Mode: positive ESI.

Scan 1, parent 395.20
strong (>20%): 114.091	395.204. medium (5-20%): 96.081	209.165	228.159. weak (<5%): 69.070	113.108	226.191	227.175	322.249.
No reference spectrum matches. Formula: undetermined. Small ions: 114.091 C6H12NO+, 113.108 C6H13N2+, 96.081 C6H10N+, 69.070 C5H9+. Retention time: 2.4 min.

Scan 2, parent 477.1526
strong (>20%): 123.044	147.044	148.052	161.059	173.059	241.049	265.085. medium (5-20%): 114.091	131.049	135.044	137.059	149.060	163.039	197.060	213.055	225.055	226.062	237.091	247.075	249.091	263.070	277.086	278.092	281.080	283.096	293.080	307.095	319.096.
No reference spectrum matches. Formula: undetermined. Small ions: 123.044 C7H7O2+, 114.091 C6H12NO+. Retention time: 2.8 min.

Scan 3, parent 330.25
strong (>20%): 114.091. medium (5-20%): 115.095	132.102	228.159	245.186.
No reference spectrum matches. Formula: undetermined. Small ions: 114.091 C6H12NO+. Retention time: 2.6 min.

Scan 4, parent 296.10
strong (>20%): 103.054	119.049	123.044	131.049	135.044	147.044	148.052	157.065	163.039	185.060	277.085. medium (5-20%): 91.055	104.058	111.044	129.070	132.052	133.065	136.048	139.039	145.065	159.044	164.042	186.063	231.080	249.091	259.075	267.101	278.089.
Composition C18H15O4+; not identified further. The selected precursor is its M+1 isotope peak. Retention time: 2.4 min.

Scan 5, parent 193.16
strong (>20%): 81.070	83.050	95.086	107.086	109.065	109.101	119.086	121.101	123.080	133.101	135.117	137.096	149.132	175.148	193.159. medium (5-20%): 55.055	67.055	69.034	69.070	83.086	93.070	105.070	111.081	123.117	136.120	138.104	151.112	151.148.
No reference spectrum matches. Formula: undetermined. Small ions: 151.148 C11H19+, 149.132 C11H17+, 123.117 C9H15+, 123.080 C8H11O+, 119.086 C9H11+, 111.081 C7H11O+, 109.101 C8H13+, 109.065 C7H9O+, 107.086 C8H11+, 105.070 C8H9+, 95.086 C7H11+, 93.070 C7H9+, 83.086 C6H11+, 83.050 C5H7O+, 81.070 C6H9+, 69.070 C5H9+, 69.034 C4H5O+, 67.055 C5H7+, 55.055 C4H7+. Retention time: 2.4 min.

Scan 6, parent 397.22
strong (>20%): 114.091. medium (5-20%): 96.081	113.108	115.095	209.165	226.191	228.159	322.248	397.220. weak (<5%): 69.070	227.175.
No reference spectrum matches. Formula: undetermined. Small ions: 114.091 C6H12NO+, 113.108 C6H13N2+, 96.081 C6H10N+. Retention time: 2.5 min.

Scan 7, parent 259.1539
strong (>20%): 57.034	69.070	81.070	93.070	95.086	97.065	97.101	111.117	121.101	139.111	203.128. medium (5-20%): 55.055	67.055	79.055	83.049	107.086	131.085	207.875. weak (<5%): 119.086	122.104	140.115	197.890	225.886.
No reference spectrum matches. Formula: undetermined. Small ions: 111.117 C8H15+, 107.086 C8H11+, 97.101 C7H13+, 97.065 C6H9O+, 95.086 C7H11+, 93.070 C7H9+, 83.049 C5H7O+, 81.070 C6H9+, 79.055 C6H7+, 69.070 C5H9+, 67.055 C5H7+, 57.034 C3H5O+, 55.055 C4H7+. Retention time: 2.6 min.

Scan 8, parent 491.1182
strong (>20%): 287.055. medium (5-20%): 69.034	81.034	85.029	109.029	127.039	288.058. weak (<5%): 97.029.
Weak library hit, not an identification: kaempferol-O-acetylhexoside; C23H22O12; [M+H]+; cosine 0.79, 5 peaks. Formula: undetermined. Small ions: 127.039 C6H7O3+, 109.029 C6H5O2+, 85.029 C4H5O2+, 81.034 C5H5O+, 69.034 C4H5O+. Retention time: 2.5 min.

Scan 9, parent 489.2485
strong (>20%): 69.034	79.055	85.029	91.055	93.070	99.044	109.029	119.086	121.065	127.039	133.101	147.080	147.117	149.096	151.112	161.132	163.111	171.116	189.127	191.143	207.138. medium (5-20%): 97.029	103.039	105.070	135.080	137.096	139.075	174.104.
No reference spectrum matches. Formula: undetermined. Small ions: 171.116 C13H15+, 161.132 C12H17+, 151.112 C10H15O+, 121.065 C8H9O+, 119.086 C9H11+, 109.029 C6H5O2+, 105.070 C8H9+, 103.039 C4H7O3+, 99.044 C5H7O2+, 97.029 C5H5O2+, 93.070 C7H9+, 91.055 C7H7+, 85.029 C4H5O2+, 79.055 C6H7+, 69.034 C4H5O+. Often a marker: 91.055 (benzyl or tropylium); isomers are possible. Retention time: 2.8 min.

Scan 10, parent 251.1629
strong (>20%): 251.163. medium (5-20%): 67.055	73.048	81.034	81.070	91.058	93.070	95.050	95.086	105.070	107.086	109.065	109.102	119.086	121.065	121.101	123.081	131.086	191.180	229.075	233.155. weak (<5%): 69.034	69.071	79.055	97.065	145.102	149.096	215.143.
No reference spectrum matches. Formula: undetermined. Small ions: 149.096 C10H13O+, 131.086 C10H11+, 123.081 C8H11O+, 121.065 C8H9O+, 119.086 C9H11+, 109.102 C8H13+, 109.065 C7H9O+, 107.086 C8H11+, 105.070 C8H9+, 97.065 C6H9O+, 95.086 C7H11+, 95.050 C6H7O+, 93.070 C7H9+, 81.070 C6H9+, 81.034 C5H5O+, 79.055 C6H7+, 69.071 C5H9+, 69.034 C4H5O+, 67.055 C5H7+. Retention time: 2.7 min.

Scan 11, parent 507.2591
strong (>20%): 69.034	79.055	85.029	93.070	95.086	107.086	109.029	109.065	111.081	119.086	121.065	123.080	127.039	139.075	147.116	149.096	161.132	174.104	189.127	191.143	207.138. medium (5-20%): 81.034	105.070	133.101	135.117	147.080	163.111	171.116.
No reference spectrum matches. Formula: undetermined. Small ions: 161.132 C12H17+, 127.039 C6H7O3+, 121.065 C8H9O+, 119.086 C9H11+, 111.081 C7H11O+, 109.065 C7H9O+, 109.029 C6H5O2+, 107.086 C8H11+, 105.070 C8H9+, 95.086 C7H11+, 93.070 C7H9+, 85.029 C4H5O2+, 81.034 C5H5O+, 79.055 C6H7+, 69.034 C4H5O+. Retention time: 2.8 min.

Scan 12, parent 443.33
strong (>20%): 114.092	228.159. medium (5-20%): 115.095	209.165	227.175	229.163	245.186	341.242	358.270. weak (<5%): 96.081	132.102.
Best ion formula, uncertain: C23H44N3O5+. The selected precursor is its M+1 isotope peak. Retention time: 2.7 min.

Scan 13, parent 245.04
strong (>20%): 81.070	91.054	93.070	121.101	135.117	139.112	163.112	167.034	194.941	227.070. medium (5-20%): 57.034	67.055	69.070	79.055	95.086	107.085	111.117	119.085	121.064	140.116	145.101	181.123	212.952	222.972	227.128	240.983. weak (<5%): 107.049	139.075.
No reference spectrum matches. Formula: undetermined. Small ions: 91.054 C7H7+, 79.055 C6H7+, 57.034 C3H5O+. Often a marker: 91.054 (benzyl or tropylium); isomers are possible. Retention time: 2.5 min.

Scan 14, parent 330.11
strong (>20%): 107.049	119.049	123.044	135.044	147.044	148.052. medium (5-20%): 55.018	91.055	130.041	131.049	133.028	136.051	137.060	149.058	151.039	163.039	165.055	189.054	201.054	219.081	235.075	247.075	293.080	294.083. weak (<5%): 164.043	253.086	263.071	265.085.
Reads as calcium adduct ion (CaC12H22N2O6+). Retention time: 2.8 min.

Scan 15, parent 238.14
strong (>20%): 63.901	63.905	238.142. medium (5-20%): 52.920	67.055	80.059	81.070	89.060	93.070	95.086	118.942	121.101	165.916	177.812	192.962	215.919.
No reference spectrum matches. Formula: undetermined. Small ions: 95.086 C7H11+, 89.060 C4H9O2+, 81.070 C6H9+, 67.055 C5H7+. Often a marker: 89.060 (polyethylene glycol unit); isomers are possible. Retention time: 2.4 min.

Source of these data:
Organism or sample type: Euphorbiaceae
MS platform: Q-Exactive Plus
Study design: A collection of crude ethyl acetate extracts from New Caledonian Euphorbiaceae plant species, profiled by untargeted LC-MS/MS for natural product discovery and molecular networking. Each run is a different plant sample, so there is no designed comparison between conditions.
Preparation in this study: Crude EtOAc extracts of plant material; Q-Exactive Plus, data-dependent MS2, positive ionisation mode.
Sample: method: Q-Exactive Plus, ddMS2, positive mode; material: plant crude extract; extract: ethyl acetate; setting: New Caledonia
Data set: New Caledonian Euphorbiaceae part1
